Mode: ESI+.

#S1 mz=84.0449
(56.0502; 21)(C3H6N+ (loss of CO)) (67.0549; 1) (84.0448; 100)(precursor)
-> Likely formula C4H5NO ([M+H]+, ion C4H6NO+). Confidence 0.80. tR 0.4 min.

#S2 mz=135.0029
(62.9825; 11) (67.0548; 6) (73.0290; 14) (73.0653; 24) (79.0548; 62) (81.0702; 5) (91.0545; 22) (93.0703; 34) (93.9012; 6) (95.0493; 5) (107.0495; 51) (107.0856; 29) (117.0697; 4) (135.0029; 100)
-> No confident formula. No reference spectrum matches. tR 0.4 min.

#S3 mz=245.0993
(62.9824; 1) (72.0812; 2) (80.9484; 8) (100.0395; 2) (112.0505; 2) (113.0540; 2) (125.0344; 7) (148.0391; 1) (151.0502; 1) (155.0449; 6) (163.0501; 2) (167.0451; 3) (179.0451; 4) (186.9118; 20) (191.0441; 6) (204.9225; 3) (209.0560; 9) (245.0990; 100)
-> Tentative composition C9H18NaO6+. Another ion of the same compound would help confirm this. tR 0.4 min.

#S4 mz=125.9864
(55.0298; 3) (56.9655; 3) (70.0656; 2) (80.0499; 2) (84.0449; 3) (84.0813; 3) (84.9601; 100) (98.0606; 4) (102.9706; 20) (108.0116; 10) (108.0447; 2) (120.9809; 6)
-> Reads as calcium adduct ion (CaC3H4NO2+). Confidence 0.65. tR 0.4 min.

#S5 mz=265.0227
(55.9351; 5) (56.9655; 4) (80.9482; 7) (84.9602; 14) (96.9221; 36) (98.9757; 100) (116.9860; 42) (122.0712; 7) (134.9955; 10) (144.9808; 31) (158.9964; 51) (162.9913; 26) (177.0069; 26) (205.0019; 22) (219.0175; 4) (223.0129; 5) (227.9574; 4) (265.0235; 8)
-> Reads as calcium adduct ion (CaC7H13O8+). Confidence 0.92. tR 0.4 min.

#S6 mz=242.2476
(56.0501; 4)(C3H6N+) (57.0705; 11)(C4H9+) (60.0451; 5)(C2H6NO+) (71.0862; 5)(C5H11+) (74.0606; 22)(C3H8NO+) (76.0221; 6) (76.0398; 8) (83.0857; 3)(C6H11+) (84.0448; 4) (95.0859; 3)(C7H11+) (115.9699; 3) (126.0662; 11) (141.9854; 6) (169.9800; 4) (183.1743; 3)(C12H23O+ (loss of C3H9N)) (200.2372; 4)(C13H30N+ (loss of C2H2O)) (214.2164; 27)(C13H28NO+ (loss of C2H4)) (242.2474; 100)(precursor)
-> Likely formula C15H31NO ([M+H]+, ion C15H32NO+). Confidence 0.85. tR 0.4 min.

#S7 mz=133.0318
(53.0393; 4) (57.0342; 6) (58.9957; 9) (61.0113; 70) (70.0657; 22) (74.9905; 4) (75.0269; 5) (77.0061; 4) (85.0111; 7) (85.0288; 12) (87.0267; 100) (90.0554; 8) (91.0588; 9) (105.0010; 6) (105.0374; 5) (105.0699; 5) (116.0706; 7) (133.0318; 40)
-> Mass differences fit CH2O2 to 87.0267, CH4S to 85.0288. By mass alone: 85.0288 C4H5O2+, 57.0342 C3H5O+. No confident formula. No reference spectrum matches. tR 0.4 min.

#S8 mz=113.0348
(67.0548; 2) (69.0341; 3) (70.0293; 40)(C3H4NO+ (loss of HNCO)) (71.0497; 1) (85.0651; 1) (90.0011; 1) (95.0243; 3)(C4H3N2O+ (loss of H2O)) (95.0495; 1) (96.0083; 23)(C4H2NO2+ (loss of NH3)) (113.0347; 100)(precursor)
-> Likely Uracil, O=c1cc[nH]c(=O)[nH]1 (C4H4N2O2, [M+H]+). Likely class: Diazines. Confidence 0.78. tR 0.4 min.
Ranked candidates for C4H4N2O2 [M+H]+: Uracil, O=c1cc[nH]c(=O)[nH]1 (0.78) | other (0.22)

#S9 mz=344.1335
(69.0341; 8)(C4H5O+) (85.0289; 5)(C4H5O2+) (87.0319; 5) (97.0288; 9)(C5H5O2+) (107.0494; 14)(C7H7O+) (119.0493; 16)(C8H7O+) (121.0648; 5)(C8H9O+) (123.0442; 26)(C7H7O2+) (127.0391; 6)(C6H7O3+) (136.0757; 25)(C8H10NO+) (147.0440; 11)(C9H7O2+) (148.0756; 25)(C9H10NO+) (165.0545; 19)(C9H9O3+) (182.0811; 16)(C9H12NO3+) (194.0810; 7)(C10H12NO3+) (280.1174; 23)(C14H18NO5+ (loss of CH2O2 + H2O)) (308.1122; 31)(C15H18NO6+ (loss of 2 H2O)) (326.1228; 100)(C15H20NO7+ (loss of H2O))
-> [M+H]+ of C15H21NO8; probably N-Fructosyl tyrosine, O=C(O)C(Cc1ccc(O)cc1)NCC1(O)OC(CO)C(O)C1O or a near isomer. Likely class: Carboxylic acids and derivatives. Confidence 0.84. tR 0.4 min.
Ranked candidates for C15H21NO8 [M+H]+: N-(1-deoxy-fructopyranos-1-yl)-tyrosine betaine, O=C(O)C(Cc1ccc(O)cc1)NCC1(O)OCC(O)C(O)C1O (0.18) | N-Fructosyl tyrosine, O=C(O)C(Cc1ccc(O)cc1)NCC1(O)OC(CO)C(O)C1O (0.17) | O=C(O)C(Cc1ccc(O)cc1)NCC(=O)C(O)C(O)C(O)CO (0.03) | other (0.62)

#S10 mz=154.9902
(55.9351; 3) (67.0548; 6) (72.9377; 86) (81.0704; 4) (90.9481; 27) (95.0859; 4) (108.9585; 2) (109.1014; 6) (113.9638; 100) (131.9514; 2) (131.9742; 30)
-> Reads as inorganic or metal-containing ion. Confidence 0.80. tR 0.4 min.

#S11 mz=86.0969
(56.0502; 6)(C3H6N+ (loss of C2H6)) (57.0580; 20) (58.0658; 9)(C3H8N+ (loss of C2H4)) (67.0548; 3) (69.0705; 97)(C5H9+ (loss of NH3)) (86.0969; 100)(precursor)
-> Likely formula C5H11N ([M+H]+, ion C5H12N+). Confidence 0.82. tR 0.4 min.

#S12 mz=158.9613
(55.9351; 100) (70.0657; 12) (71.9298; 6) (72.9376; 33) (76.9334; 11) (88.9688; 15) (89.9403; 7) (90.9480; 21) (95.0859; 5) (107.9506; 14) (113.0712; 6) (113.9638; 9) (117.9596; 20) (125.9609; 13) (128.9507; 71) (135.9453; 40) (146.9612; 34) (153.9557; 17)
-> Reads as inorganic or metal-containing ion. Confidence 0.80. tR 0.5 min.

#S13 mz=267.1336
(60.0451; 5)(C2H6NO+) (67.0548; 6)(C5H7+) (73.0289; 2) (74.0241; 2) (84.0812; 63)(C5H10N+) (85.0652; 7)(C5H9O+) (86.0969; 5)(C5H12N+) (89.0601; 2) (96.0447; 19)(C5H6NO+) (102.0917; 2) (110.0968; 2) (126.0914; 8)(C7H12NO+) (130.0863; 21)(C6H12NO2+) (154.0860; 3)(C8H12NO2+) (172.0966; 3)(C8H14NO3+ (loss of C5H5NO)) (181.0086; 6) (207.0244; 2) (267.1334; 100)(precursor)
-> Likely formula C13H18N2O4 ([M+H]+, ion C13H19N2O4+). Likely class: Carboxylic acids and derivatives. Confidence 0.72. tR 0.5 min.
Ranked candidates for C13H18N2O4 [M+H]+: CC(=O)NC(CCCCn1ccc(=O)cc1)C(=O)O (in silico) (0.12) | CC(=O)NC(CCCC[n+]1cccc(O)c1)C(=O)[O-] (in silico) (0.03) | other (0.85)

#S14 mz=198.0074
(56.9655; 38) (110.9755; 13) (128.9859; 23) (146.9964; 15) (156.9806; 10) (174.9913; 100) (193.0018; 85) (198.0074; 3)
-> Reads as calcium adduct ion (CaC6H8NO4+). Confidence 0.94. tR 0.5 min.

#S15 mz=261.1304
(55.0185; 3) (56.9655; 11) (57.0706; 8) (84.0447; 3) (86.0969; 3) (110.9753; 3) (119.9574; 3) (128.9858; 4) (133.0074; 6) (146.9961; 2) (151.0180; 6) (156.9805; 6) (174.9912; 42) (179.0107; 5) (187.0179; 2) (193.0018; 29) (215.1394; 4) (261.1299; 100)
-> Tentative composition C10H22NaO6+. Another ion of the same compound would help confirm this. tR 0.5 min.

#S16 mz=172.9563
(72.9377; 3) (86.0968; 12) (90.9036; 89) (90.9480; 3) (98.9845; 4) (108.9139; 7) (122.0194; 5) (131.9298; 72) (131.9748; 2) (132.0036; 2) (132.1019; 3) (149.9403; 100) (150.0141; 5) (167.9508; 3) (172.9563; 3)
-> Reads as inorganic or metal-containing ion. Confidence 0.80. tR 0.5 min.

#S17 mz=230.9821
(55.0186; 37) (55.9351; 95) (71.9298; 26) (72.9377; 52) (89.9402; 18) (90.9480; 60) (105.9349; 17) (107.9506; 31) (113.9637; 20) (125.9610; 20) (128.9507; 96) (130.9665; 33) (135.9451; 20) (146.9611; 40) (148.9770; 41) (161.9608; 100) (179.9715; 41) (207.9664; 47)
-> Reads as inorganic or metal-containing ion. Confidence 0.80. tR 0.5 min.

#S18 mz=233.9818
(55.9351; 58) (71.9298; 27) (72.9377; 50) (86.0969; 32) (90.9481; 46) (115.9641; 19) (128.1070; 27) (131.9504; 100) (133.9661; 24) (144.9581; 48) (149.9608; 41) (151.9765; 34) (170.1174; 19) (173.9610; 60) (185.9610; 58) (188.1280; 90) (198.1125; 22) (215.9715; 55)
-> Reads as inorganic or metal-containing ion. Confidence 0.80. tR 0.5 min.

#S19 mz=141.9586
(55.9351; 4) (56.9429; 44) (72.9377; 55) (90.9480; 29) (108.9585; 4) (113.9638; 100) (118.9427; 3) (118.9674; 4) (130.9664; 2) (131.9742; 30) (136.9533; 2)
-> Reads as inorganic or metal-containing ion. Confidence 0.80. tR 0.5 min.

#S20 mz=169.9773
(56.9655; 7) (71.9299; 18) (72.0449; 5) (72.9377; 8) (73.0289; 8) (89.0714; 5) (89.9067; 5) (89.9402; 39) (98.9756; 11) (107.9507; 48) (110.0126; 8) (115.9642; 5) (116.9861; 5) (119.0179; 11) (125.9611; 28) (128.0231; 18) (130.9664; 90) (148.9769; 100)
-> Reads as inorganic or metal-containing ion. Confidence 0.80. tR 0.5 min.

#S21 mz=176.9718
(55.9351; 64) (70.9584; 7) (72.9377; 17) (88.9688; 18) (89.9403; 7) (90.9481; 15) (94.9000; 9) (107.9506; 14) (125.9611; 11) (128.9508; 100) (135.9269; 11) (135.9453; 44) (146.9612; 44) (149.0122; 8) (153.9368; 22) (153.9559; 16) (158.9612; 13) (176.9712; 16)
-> Reads as inorganic or metal-containing ion. Confidence 0.80. tR 0.5 min.

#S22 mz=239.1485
(55.9351; 8) (56.9655; 7) (57.0706; 6)(C4H9+) (67.0547; 5)(C5H7+) (81.0703; 5)(C6H9+) (89.0601; 100)(C4H9O2+) (95.0858; 7)(C7H11+) (105.0337; 6)(C7H5O+) (133.0859; 43)(C6H13O3+) (174.9915; 23) (177.1120; 5)(C8H17O4+ (loss of C2H6O2)) (185.9005; 5) (193.0020; 18) (203.9114; 5) (210.9852; 8) (215.9123; 7) (215.9334; 5) (239.1469; 10)(precursor)
-> Tentatively pentaethylene glycol, OCCOCCOCCOCCOCCO (C10H22O6, [M+H]+). Confidence 0.53. tR 0.5 min.
Ranked candidates for C10H22O6 [M+H]+: pentaethylene glycol, OCCOCCOCCOCCOCCO (0.53) | other (0.47)

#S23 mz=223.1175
(57.0705; 5)(C4H9+) (67.0548; 5)(C5H7+) (69.0703; 4)(C5H9+) (73.0290; 100)(C3H5O2+) (81.0704; 5)(C6H9+) (89.0601; 34)(C4H9O2+) (93.0700; 5)(C7H9+) (95.0857; 7)(C7H11+) (107.0857; 6)(C8H11+) (121.1011; 4) (133.0858; 14)(C6H13O3+ (loss of C3H6O3)) (149.0234; 5) (168.9400; 4) (176.9806; 52) (194.9909; 7) (195.1224; 10)(C8H19O5+ (loss of CO)) (199.9967; 30) (223.1144; 7)
-> Tentatively 2-[2-[2-(2-hydroxyethoxy)ethoxy]ethoxy]ethyl formate, O=COCCOCCOCCOCCO (C9H18O6, [M+H]+). Confidence 0.70. tR 0.5 min.
Ranked candidates for C9H18O6 [M+H]+: 2-[2-[2-(2-hydroxyethoxy)ethoxy]ethoxy]ethyl formate, O=COCCOCCOCCOCCO (0.70) | other (0.30)

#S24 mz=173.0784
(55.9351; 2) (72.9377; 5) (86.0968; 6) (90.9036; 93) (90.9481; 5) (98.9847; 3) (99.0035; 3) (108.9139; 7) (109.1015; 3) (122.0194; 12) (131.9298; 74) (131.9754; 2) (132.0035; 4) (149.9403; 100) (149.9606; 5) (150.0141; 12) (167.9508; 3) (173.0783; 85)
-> Reads as inorganic or metal-containing ion. A better scan would help confirm this. Confidence 0.78. tR 0.5 min.

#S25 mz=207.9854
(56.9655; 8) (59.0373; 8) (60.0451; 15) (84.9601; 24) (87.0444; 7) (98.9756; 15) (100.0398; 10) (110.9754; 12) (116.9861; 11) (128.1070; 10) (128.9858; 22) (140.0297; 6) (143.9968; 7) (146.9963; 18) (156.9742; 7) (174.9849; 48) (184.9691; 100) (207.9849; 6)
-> Reads as calcium adduct ion (CaC6H6N3OS+). Confidence 0.62. tR 0.6 min.

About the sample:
Acquired on: Q Exactive
This injection: run type: pooled QC; method: polar C18, positive mode, Q Exactive
Title: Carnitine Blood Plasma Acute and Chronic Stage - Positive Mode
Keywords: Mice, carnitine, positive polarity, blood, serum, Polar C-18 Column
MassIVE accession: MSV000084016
